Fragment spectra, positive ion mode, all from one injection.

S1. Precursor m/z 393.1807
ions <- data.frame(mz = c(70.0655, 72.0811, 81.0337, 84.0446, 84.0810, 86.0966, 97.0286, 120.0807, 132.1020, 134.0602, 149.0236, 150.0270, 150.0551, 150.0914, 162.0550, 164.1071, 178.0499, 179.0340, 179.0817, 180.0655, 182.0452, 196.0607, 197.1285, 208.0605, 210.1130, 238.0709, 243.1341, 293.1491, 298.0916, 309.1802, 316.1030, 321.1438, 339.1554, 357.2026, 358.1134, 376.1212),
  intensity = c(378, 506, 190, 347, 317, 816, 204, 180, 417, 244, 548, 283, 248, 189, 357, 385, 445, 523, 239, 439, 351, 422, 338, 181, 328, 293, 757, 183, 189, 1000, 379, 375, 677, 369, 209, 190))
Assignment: Tentative composition C15H29N4O6S+. The call may need more than this one scan. RT = 1.0 min.
Fragment ions: m/z 70.0655 C4H8N+ | m/z 72.0811 C4H10N+ | m/z 81.0337 C5H5O+ | m/z 84.0446 C4H6NO+ | m/z 84.0810 C5H10N+ | m/z 86.0966 C5H12N+ | m/z 97.0286 C5H5O2+ | m/z 132.1020 C6H14NO2+ | m/z 134.0602 C8H8NO+ | m/z 149.0236 C8H5O3+ | m/z 150.0551 C8H8NO2+ | m/z 150.0914 C9H12NO+ | m/z 162.0550 C9H8NO2+ | m/z 164.1071 C10H14NO+ | m/z 178.0499 C9H8NO3+ | m/z 179.0340 C9H7O4+ | m/z 179.0817 C9H11N2O2+ | m/z 180.0655 C9H10NO3+ | m/z 182.0452 C8H8NO4+ | m/z 196.0607 C9H10NO4+ | m/z 197.1285 C10H17N2O2+ | m/z 208.0605 C10H10NO4+ | m/z 210.1130 C11H16NO3+ | m/z 243.1341 C11H19N2O4+ | m/z 293.1491 C15H21N2O4+

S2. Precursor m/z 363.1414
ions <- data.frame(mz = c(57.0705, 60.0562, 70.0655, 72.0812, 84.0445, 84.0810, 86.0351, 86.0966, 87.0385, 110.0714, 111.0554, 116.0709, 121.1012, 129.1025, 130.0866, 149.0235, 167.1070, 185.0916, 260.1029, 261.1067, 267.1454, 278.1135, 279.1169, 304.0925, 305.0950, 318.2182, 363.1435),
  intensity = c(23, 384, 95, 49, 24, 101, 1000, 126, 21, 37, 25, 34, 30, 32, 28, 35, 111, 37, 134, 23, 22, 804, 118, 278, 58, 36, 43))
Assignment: Low-mass fragments fit 86.0966 C5H12N+, 84.0810 C5H10N+, 70.0655 C4H8N+. RT = 0.7 min

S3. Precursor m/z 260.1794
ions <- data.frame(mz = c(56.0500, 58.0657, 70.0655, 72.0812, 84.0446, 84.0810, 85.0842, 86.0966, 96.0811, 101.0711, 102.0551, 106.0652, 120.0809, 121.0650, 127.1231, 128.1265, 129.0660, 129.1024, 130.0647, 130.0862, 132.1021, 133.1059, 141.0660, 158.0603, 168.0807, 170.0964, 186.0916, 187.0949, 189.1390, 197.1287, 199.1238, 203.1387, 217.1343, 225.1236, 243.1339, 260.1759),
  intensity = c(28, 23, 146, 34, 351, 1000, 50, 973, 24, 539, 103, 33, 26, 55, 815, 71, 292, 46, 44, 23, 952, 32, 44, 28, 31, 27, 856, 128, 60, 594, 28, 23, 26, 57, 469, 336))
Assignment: Low-mass fragments fit 127.1231 C7H15N2+, 101.0711 C4H9N2O+, 86.0966 C5H12N+, 84.0810 C5H10N+, 84.0446 C4H6NO+, 70.0655 C4H8N+. Commonly read as 86.0966 (leucine or isoleucine immonium), 84.0810 (lysine or pipecolate immonium), 84.0446 (glutamate or glutamine fragment), though other structures fit. RT = 0.8 min

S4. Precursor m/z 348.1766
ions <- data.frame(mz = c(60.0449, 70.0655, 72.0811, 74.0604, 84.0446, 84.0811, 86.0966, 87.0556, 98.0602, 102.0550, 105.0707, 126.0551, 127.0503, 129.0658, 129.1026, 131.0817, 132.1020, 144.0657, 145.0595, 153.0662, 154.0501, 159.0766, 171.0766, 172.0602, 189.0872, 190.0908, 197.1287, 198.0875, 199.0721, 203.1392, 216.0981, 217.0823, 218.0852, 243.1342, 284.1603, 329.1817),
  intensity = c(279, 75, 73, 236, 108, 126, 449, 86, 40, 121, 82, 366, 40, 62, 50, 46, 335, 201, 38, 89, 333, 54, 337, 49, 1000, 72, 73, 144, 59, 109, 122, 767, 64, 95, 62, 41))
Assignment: [M+H]+ of C14H25N3O7; a weak lead is Ser-Glu-Ile, CCC(C)C(NC(=O)C(CCC(=O)O)NC(=O)C(N)CO)C(=O)O or something close to it. RT = 1.0 min.
Fragment ions: m/z 60.0449 C2H6NO+ | m/z 70.0655 C4H8N+ | m/z 72.0811 C4H10N+ | m/z 74.0604 C3H8NO+ | m/z 84.0446 C4H6NO+ | m/z 84.0811 C5H10N+ | m/z 86.0966 C5H12N+ | m/z 87.0556 C3H7N2O+ | m/z 102.0550 C4H8NO2+ | m/z 105.0707 C8H9+ | m/z 126.0551 C6H8NO2+ | m/z 129.0658 C5H9N2O2+ | m/z 131.0817 C5H11N2O2+ | m/z 132.1020 C6H14NO2+ | m/z 144.0657 C6H10NO3+ | m/z 153.0662 C7H9N2O2+ | m/z 154.0501 C7H8NO3+ | m/z 159.0766 C6H11N2O3+ | m/z 171.0766 C7H11N2O3+ | m/z 172.0602 C7H10NO4+ | m/z 189.0872 C7H13N2O4+ | m/z 197.1287 C10H17N2O2+ | m/z 198.0875 C8H12N3O3+ | m/z 199.0721 C8H11N2O4+ | m/z 203.1392 C9H19N2O3+ | m/z 216.0981 C8H14N3O4+ | m/z 217.0823 C8H13N2O5+ | m/z 243.1342 C11H19N2O4+ | m/z 284.1603 C13H22N3O4+ (CH2O2 + H2O lost)
Ranked candidates for C14H25N3O7 [M+H]+: 24% Ser-Glu-Leu, CC(C)CC(NC(=O)C(CCC(=O)O)NC(=O)C(N)CO)C(=O)O | 7% Ser-Glu-Ile, CCC(C)C(NC(=O)C(CCC(=O)O)NC(=O)C(N)CO)C(=O)O | 69% none of these

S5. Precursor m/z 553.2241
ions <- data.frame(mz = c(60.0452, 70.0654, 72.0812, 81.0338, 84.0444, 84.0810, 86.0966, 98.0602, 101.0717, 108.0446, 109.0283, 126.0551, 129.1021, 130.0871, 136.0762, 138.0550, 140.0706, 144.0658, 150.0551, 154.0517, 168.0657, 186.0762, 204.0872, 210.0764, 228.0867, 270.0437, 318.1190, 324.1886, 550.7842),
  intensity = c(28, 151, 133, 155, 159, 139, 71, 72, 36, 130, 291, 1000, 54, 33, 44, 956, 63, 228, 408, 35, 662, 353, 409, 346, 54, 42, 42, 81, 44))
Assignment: C22H37N2O14+; most likely C22H36N2O14 as [M+H]+. No structure assigned. Class: Organooxygen compounds. RT = 0.9 min.
Fragment ions: m/z 70.0654 C4H8N+ | m/z 72.0812 C4H10N+ | m/z 81.0338 C5H5O+ | m/z 84.0444 C4H6NO+ | m/z 84.0810 C5H10N+ | m/z 86.0966 C5H12N+ | m/z 98.0602 C5H8NO+ | m/z 108.0446 C6H6NO+ | m/z 109.0283 C6H5O2+ | m/z 126.0551 C6H8NO2+ | m/z 136.0762 C8H10NO+ | m/z 138.0550 C7H8NO2+ | m/z 140.0706 C7H10NO2+ | m/z 144.0658 C6H10NO3+ | m/z 150.0551 C8H8NO2+ | m/z 168.0657 C8H10NO3+ | m/z 186.0762 C8H12NO4+ | m/z 204.0872 C8H14NO5+ | m/z 210.0764 C10H12NO4+ | m/z 228.0867 C10H14NO5+ | m/z 318.1190 C13H20NO8+
Ranked candidates for C22H36N2O14 [M+H]+: 15% COC(=O)C(C)OC1C(NC(C)=O)C(O)OC(COC(C)=O)C1OC1OC(CO)C(O)C(O)C1NC(C)=O (in silico) | 85% none of these

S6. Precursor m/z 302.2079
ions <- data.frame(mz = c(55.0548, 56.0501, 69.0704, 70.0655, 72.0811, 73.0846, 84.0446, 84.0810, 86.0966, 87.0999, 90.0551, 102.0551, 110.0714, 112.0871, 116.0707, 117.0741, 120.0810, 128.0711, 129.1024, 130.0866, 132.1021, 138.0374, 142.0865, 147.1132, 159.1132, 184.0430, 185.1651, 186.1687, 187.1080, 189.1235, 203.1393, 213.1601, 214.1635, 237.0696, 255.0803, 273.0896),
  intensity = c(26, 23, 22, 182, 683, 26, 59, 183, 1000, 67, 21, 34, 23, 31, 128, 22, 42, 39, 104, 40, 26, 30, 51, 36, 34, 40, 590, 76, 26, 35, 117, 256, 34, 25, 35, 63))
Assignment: [M+H]+ of C14H27N3O4; a weak lead is Ile-Val-Ala, CCC(C)C(N)C(=O)NC(C(=O)NC(C)C(=O)O)C(C)C or something close to it. RT = 1.0 min.
Fragment ions: m/z 70.0655 C4H8N+ | m/z 72.0811 C4H10N+ | m/z 84.0446 C4H6NO+ | m/z 84.0810 C5H10N+ | m/z 86.0966 C5H12N+ | m/z 116.0707 C5H10NO2+ | m/z 142.0865 C7H12NO2+ | m/z 185.1651 C10H21N2O+ | m/z 203.1393 C9H19N2O3+ (C5H9NO lost) | m/z 213.1601 C11H21N2O2+ (C3H7NO2 lost)
Ranked candidates for C14H27N3O4 [M+H]+: 24% Ile-Val-Ala, CCC(C)C(N)C(=O)NC(C(=O)NC(C)C(=O)O)C(C)C | 4% Val-Ile-Ala, CCC(C)C(NC(=O)C(N)C(C)C)C(=O)NC(C)C(=O)O | 3% Leu-Val-Ala, CC(C)CC(N)C(=O)NC(C(=O)NC(C)C(=O)O)C(C)C | 69% none of these

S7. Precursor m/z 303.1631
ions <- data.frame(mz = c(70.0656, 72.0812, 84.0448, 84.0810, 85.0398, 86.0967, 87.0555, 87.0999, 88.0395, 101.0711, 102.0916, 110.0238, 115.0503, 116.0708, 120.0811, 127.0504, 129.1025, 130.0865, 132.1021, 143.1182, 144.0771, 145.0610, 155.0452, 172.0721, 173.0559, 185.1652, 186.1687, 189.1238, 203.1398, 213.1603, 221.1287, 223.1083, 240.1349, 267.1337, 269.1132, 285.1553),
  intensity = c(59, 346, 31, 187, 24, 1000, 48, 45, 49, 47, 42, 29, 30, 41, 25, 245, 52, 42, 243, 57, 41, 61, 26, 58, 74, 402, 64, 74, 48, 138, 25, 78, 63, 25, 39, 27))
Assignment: Low-mass fragments fit 86.0967 C5H12N+, 84.0810 C5H10N+, 72.0812 C4H10N+, 70.0656 C4H8N+. Commonly read as 86.0967 (leucine or isoleucine immonium), 84.0810 (lysine or pipecolate immonium), though other structures fit. RT = 0.8 min

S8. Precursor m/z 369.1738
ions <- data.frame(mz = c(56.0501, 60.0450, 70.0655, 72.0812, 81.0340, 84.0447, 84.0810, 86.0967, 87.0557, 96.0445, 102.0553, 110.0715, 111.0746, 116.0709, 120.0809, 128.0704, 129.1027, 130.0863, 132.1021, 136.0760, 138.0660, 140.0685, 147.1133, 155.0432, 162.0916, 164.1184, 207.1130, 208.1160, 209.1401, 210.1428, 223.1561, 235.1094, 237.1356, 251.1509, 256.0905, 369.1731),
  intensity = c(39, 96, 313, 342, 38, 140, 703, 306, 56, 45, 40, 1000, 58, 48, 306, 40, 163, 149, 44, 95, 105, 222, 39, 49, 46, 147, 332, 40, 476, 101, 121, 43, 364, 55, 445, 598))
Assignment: C14H26N4NaO6+; most likely C14H26N4O6 as [M+Na]+. No structure assigned. This ion alone may not settle the call. RT = 0.8 min.
Fragment ions: m/z 60.0450 C2H6NO+ | m/z 70.0655 C4H8N+ | m/z 72.0812 C4H10N+ | m/z 84.0447 C4H6NO+ | m/z 84.0810 C5H10N+ | m/z 86.0967 C5H12N+ | m/z 87.0557 C3H7N2O+ | m/z 96.0445 C5H6NO+ | m/z 102.0553 C4H8NO2+ | m/z 110.0715 C5H8N3+ | m/z 116.0709 C5H10NO2+ | m/z 128.0704 C6H10NO2+ | m/z 132.1021 C6H14NO2+ | m/z 136.0760 C8H10NO+ | m/z 138.0660 C6H8N3O+ | m/z 140.0685 C5H11NNaO2+ | m/z 155.0432 C4H8N2NaO3+ | m/z 162.0916 C10H12NO+ | m/z 164.1184 C9H14N3+ | m/z 207.1130 C11H15N2O2+ | m/z 209.1401 C10H17N4O+ | m/z 223.1561 C11H19N4O+ | m/z 235.1094 C12H15N2O3+ | m/z 237.1356 C11H17N4O2+ | m/z 256.0905 C8H15N3NaO5+ | m/z 369.1731 precursor

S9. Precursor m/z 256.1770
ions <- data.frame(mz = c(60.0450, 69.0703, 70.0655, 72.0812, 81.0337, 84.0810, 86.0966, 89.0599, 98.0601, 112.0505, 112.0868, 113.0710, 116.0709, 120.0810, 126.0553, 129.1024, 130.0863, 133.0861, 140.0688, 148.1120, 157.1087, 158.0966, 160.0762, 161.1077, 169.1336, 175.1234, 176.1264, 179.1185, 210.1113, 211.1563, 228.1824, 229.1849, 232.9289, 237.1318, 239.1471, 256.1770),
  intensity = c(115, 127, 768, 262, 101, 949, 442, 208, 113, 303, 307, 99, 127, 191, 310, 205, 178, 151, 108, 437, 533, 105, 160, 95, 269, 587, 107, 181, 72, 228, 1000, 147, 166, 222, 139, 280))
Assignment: Losses from the precursor: CO to 228.1824, CH3NO to 211.1563. Low-mass fragments fit 148.1120 C10H14N+, 113.0710 C5H9N2O+, 86.0966 C5H12N+, 84.0810 C5H10N+, 72.0812 C4H10N+, 70.0655 C4H8N+, 69.0703 C5H9+. Commonly read as 86.0966 (leucine or isoleucine immonium), 84.0810 (lysine or pipecolate immonium), 70.0655 (proline immonium), though other structures fit. RT = 0.9 min

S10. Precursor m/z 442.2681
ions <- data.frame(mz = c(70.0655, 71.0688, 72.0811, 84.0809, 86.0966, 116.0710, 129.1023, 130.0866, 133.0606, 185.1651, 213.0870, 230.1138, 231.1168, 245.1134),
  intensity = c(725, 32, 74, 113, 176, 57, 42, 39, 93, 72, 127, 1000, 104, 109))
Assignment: Low-mass fragments fit 116.0710 C5H10NO2+, 86.0966 C5H12N+, 84.0809 C5H10N+, 72.0811 C4H10N+, 70.0655 C4H8N+. Commonly read as 86.0966 (leucine or isoleucine immonium), 70.0655 (proline immonium), though other structures fit. RT = 0.9 min

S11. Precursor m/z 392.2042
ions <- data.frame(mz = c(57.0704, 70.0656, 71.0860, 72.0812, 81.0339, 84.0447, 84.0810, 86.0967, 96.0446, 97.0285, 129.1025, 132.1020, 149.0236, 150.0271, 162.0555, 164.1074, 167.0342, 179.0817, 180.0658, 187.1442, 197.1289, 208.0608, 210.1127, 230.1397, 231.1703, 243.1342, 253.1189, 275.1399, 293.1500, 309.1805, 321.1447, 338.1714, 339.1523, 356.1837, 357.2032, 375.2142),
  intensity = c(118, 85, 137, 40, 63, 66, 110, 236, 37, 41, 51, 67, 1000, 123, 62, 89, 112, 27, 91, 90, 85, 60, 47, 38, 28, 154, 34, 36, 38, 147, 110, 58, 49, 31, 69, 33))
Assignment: Low-mass fragments fit 86.0967 C5H12N+, 84.0810 C5H10N+, 84.0447 C4H6NO+, 71.0860 C5H11+, 70.0656 C4H8N+, 57.0704 C4H9+. Commonly read as 86.0967 (leucine or isoleucine immonium), though other structures fit. RT = 0.8 min

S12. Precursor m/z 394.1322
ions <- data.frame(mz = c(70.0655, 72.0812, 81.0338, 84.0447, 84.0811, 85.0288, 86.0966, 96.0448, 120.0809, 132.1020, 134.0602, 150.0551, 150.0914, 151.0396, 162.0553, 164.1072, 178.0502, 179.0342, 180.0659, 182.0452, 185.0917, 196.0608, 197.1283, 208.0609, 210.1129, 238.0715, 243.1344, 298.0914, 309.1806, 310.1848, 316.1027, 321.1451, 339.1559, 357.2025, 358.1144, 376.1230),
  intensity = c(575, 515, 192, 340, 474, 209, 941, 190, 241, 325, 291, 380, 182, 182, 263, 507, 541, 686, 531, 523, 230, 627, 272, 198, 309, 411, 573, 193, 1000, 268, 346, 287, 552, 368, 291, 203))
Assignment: C15H24NO11+; most likely C15H23NO11 as [M+H]+. No structure assigned. RT = 0.9 min.
Fragment ions: m/z 70.0655 C4H8N+ | m/z 72.0812 C4H10N+ | m/z 81.0338 C5H5O+ | m/z 84.0447 C4H6NO+ | m/z 84.0811 C5H10N+ | m/z 85.0288 C4H5O2+ | m/z 86.0966 C5H12N+ | m/z 96.0448 C5H6NO+ | m/z 132.1020 C6H14NO2+ | m/z 134.0602 C8H8NO+ | m/z 150.0551 C8H8NO2+ | m/z 150.0914 C9H12NO+ | m/z 151.0396 C8H7O3+ | m/z 162.0553 C9H8NO2+ | m/z 164.1072 C10H14NO+ | m/z 178.0502 C9H8NO3+ | m/z 179.0342 C9H7O4+ | m/z 180.0659 C9H10NO3+ | m/z 182.0452 C8H8NO4+ | m/z 196.0608 C9H10NO4+ | m/z 208.0609 C10H10NO4+ | m/z 210.1129 C11H16NO3+ | m/z 298.0914 C13H16NO7+ (C2H8O4 lost) | m/z 316.1027 C13H18NO8+ (C2H6O3 lost) | m/z 358.1144 C15H20NO9+ (2 H2O lost) | m/z 376.1230 C15H22NO10+ (H2O lost)
Ranked candidates for C15H23NO11 [M+H]+: 23% CC(=O)NC1C(O)CC(O)(C(=O)O)OC1C(OC(C)=O)C(O)COC(C)=O | 6% CC(=O)NC1C(O)CC(O)(C(=O)O)OC1C(O)C(COC(C)=O)OC(C)=O | 4% CC(=O)OCC(O)C(O)C1OC(O)(C(=O)O)C(C(C)=O)C(OC(C)=O)C1N | 4% CC(=O)NC(C(O)CC(=O)C(=O)O)C(O)C(O)C(COC(C)=O)OC(C)=O | 4% CC(=O)NC(C(O)CC(=O)C(=O)O)C(O)C(OC(C)=O)C(O)COC(C)=O | 59% none of these

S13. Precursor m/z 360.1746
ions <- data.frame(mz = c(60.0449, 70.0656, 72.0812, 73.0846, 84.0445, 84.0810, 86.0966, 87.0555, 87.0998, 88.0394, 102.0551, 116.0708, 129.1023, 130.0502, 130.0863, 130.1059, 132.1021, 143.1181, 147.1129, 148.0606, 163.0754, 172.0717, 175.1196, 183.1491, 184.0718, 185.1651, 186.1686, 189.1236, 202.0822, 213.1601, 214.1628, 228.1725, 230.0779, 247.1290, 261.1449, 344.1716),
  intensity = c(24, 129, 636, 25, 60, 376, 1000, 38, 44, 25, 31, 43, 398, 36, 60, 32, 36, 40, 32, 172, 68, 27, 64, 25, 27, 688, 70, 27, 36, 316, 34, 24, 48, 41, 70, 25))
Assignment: Tentative composition C15H26N3O7+. RT = 0.8 min.
Fragment ions: m/z 70.0656 C4H8N+ | m/z 72.0812 C4H10N+ | m/z 84.0445 C4H6NO+ | m/z 84.0810 C5H10N+ | m/z 86.0966 C5H12N+ | m/z 116.0708 C5H10NO2+ | m/z 143.1181 C7H15N2O+ | m/z 148.0606 C5H10NO4+ | m/z 163.0754 C10H11O2+ | m/z 185.1651 C10H21N2O+ | m/z 213.1601 C11H21N2O2+ | m/z 230.0779 C8H12N3O5+ | m/z 247.1290 C10H19N2O5+ | m/z 261.1449 C11H21N2O5+ (C4H5NO2 lost)

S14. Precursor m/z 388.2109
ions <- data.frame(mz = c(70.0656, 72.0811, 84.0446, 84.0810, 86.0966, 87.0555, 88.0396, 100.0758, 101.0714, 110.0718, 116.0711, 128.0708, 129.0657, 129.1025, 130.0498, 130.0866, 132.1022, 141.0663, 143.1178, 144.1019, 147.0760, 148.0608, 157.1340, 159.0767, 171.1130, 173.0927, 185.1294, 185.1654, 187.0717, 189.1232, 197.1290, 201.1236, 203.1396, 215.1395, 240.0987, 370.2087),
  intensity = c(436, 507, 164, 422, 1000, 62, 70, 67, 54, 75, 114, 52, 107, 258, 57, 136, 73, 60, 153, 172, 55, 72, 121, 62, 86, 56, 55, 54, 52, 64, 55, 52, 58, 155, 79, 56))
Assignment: Low-mass fragments fit 147.0760 C5H11N2O3+, 130.0498 C5H8NO3+, 129.0657 C5H9N2O2+, 116.0711 C5H10NO2+, 101.0714 C4H9N2O+, 88.0396 C3H6NO2+, 87.0555 C3H7N2O+, 86.0966 C5H12N+, 84.0810 C5H10N+, 84.0446 C4H6NO+, 72.0811 C4H10N+, 70.0656 C4H8N+. Commonly read as 86.0966 (leucine or isoleucine immonium), 84.0810 (lysine or pipecolate immonium), 84.0446 (glutamate or glutamine fragment), though other structures fit. RT = 0.8 min

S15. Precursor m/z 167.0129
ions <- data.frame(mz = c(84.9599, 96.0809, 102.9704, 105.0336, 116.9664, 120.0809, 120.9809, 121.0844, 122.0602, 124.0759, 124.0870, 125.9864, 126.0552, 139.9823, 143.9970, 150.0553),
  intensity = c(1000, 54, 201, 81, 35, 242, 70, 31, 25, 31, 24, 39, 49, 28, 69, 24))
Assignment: Likely calcium adduct ion: CaC5H7N2O2+. RT = 0.9 min

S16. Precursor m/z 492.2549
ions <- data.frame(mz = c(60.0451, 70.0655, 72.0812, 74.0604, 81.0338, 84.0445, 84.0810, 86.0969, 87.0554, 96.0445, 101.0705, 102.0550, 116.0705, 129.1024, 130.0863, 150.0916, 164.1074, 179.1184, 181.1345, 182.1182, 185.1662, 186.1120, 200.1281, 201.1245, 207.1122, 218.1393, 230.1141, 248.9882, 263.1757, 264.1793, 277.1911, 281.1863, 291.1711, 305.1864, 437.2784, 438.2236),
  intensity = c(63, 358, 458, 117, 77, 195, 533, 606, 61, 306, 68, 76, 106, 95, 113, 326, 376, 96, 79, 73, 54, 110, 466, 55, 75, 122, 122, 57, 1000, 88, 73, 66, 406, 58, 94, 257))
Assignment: Losses from the precursor: 3 H2O to 438.2236. Low-mass fragments fit 116.0705 C5H10NO2+, 102.0550 C4H8NO2+, 101.0705 C4H9N2O+, 87.0554 C3H7N2O+, 86.0969 C5H12N+, 84.0810 C5H10N+, 84.0445 C4H6NO+, 74.0604 C3H8NO+, 72.0812 C4H10N+, 70.0655 C4H8N+, 60.0451 C2H6NO+. Commonly read as 86.0969 (leucine or isoleucine immonium), 84.0810 (lysine or pipecolate immonium), 84.0445 (glutamate or glutamine fragment), though other structures fit. Tentative formulas, best first: C21H38N3O10+, score 0.17. RT = 0.9 min

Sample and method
Organism or sample type: Mus musculus
Instrument: QExactive
Strain: DBA/2J
Time: 2 weeks
Material: feces
Title: Mouse Paroxetine administration
